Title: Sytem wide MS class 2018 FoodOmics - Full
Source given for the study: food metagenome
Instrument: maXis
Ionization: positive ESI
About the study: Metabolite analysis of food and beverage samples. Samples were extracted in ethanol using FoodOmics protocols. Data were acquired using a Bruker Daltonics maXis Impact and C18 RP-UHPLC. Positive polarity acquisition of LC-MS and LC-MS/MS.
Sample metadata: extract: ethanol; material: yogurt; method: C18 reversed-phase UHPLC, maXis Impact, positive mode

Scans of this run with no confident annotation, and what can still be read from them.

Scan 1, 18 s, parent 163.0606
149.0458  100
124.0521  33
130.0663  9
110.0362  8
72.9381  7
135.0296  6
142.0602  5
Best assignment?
Likely siloxane background ion. (p = 0.95)

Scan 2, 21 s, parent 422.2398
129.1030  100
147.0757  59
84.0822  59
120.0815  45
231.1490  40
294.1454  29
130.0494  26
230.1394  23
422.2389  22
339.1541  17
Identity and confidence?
Likely Lys-Phe-Gln, NCCCCC(N)C(=O)NC(Cc1ccccc1)C(=O)NC(CCC(N)=O)C(=O)O or a close isomer (C20H31N5O5, [M+H]+). Likely class: Polypeptides. (p = 0.72).
Annotated peaks: 422.2389 C20H32N5O5+ (precursor); 339.1541 C14H21N5O5+•; 294.1454 C14H20N3O4+ loss of C6H12N2O; 231.1490 C14H19N2O+ loss of C6H13N3O4; 147.0757 C5H11N2O3+; 130.0494 C5H8NO3+; 129.1030 C6H13N2O+; 120.0815 C8H10N+
Structure candidates for C20H31N5O5 [M+H]+, most likely first: 0.72 Lys-Phe-Gln, NCCCCC(N)C(=O)NC(Cc1ccccc1)C(=O)NC(CCC(N)=O)C(=O)O; 0.28 none of these

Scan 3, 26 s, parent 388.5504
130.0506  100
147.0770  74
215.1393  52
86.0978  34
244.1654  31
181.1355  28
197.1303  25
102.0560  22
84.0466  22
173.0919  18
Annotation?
Fragments with one fitting formula: 173.0919 C7H13N2O3+, 130.0506 C5H8NO3+. No confident formula. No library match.

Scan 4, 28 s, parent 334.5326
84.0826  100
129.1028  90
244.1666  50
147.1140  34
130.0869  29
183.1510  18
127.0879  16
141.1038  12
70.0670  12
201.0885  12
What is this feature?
Fragments with one fitting formula: 130.0869 C6H12NO2+, 129.1028 C6H13N2O+. No confident formula. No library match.

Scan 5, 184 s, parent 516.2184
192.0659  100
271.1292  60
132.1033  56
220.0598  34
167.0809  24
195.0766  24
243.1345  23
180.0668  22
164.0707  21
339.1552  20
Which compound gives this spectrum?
No confident formula. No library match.

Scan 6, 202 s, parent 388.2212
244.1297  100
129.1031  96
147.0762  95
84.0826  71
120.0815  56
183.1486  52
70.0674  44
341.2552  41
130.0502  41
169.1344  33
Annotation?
Fragments with one fitting formula: 169.1344 C9H17N2O+, 147.0762 C5H11N2O3+, 130.0502 C5H8NO3+, 129.1031 C6H13N2O+, 120.0815 C8H10N+. No confident formula. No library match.

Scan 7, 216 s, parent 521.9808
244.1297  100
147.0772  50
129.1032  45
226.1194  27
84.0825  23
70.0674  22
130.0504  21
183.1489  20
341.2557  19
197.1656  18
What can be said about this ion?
Fragments with one fitting formula: 130.0504 C5H8NO3+. No confident formula. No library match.

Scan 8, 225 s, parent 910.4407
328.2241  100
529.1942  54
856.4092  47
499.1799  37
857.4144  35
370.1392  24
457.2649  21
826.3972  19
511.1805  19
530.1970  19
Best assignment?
Losses from the precursor: 3 H2O to 856.4092. No confident formula. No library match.

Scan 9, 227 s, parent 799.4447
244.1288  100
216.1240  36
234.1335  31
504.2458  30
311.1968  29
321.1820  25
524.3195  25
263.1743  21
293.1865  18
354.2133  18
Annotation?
No confident formula. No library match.

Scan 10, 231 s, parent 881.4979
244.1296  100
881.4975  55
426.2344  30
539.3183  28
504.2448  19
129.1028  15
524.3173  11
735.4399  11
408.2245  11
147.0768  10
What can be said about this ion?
Losses from the precursor: C6H10O4 to 735.4399. Fragments with one fitting formula: 129.1028 C6H13N2O+. No confident formula. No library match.

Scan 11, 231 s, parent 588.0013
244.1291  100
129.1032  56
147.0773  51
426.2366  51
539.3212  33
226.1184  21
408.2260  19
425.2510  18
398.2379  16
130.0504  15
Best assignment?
Fragments with one fitting formula: 130.0504 C5H8NO3+. No confident formula. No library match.

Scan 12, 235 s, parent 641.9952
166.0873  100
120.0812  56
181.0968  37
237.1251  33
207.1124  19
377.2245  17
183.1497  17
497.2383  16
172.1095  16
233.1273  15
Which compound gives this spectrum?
Fragments with one fitting formula: 120.0812 C8H10N+. No confident formula. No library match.

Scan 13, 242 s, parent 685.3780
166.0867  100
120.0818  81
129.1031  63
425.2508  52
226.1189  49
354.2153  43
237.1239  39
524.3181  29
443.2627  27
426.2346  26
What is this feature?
Fragments with one fitting formula: 129.1031 C6H13N2O+. No confident formula. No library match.

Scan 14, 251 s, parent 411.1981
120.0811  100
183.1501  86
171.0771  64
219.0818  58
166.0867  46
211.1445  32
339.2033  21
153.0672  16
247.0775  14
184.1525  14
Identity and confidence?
Fragments with one fitting formula: 120.0811 C8H10N+. No confident formula. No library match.

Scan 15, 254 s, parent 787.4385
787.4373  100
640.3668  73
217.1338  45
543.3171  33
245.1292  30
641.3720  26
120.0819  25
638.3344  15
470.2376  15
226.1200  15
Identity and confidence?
[M+H]+ of C38H58N8O10; a weak lead is CC(C)CC(NC(=O)C(NC(=O)C(CO)NC(=O)C(CCC(N)=O)NC(=O)C1CCCN1C(=O)C1CCCN1C(=O)C(N)Cc1ccccc1)C(C)C)C(=O)O or something close to it. Likely class: Polypeptides. (p = 0.56).
Annotated peaks: 787.4373 C38H59N8O10+ (precursor); 245.1292 C14H17N2O2+; 217.1338 C13H17N2O+
Structure candidates for C38H58N8O10 [M+H]+, most likely first: 0.56 CC(C)CC(NC(=O)C(NC(=O)C(CO)NC(=O)C(CCC(N)=O)NC(=O)C1CCCN1C(=O)C1CCCN1C(=O)C(N)Cc1ccccc1)C(C)C)C(=O)O; 0.44 none of these

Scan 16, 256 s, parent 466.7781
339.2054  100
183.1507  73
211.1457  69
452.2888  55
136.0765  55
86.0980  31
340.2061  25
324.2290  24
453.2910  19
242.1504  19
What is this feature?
Fragments with one fitting formula: 136.0765 C8H10NO+. No confident formula. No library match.

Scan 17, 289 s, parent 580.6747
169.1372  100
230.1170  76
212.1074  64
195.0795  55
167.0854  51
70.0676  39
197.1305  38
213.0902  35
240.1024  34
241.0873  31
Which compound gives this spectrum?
No confident formula. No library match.

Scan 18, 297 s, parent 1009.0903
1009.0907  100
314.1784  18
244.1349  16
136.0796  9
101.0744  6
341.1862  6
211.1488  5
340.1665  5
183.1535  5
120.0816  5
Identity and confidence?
Fragments with one fitting formula: 120.0816 C8H10N+. No confident formula. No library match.

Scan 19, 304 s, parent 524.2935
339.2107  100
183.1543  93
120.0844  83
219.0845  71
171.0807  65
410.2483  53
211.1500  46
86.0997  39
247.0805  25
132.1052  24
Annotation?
No confident formula. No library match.
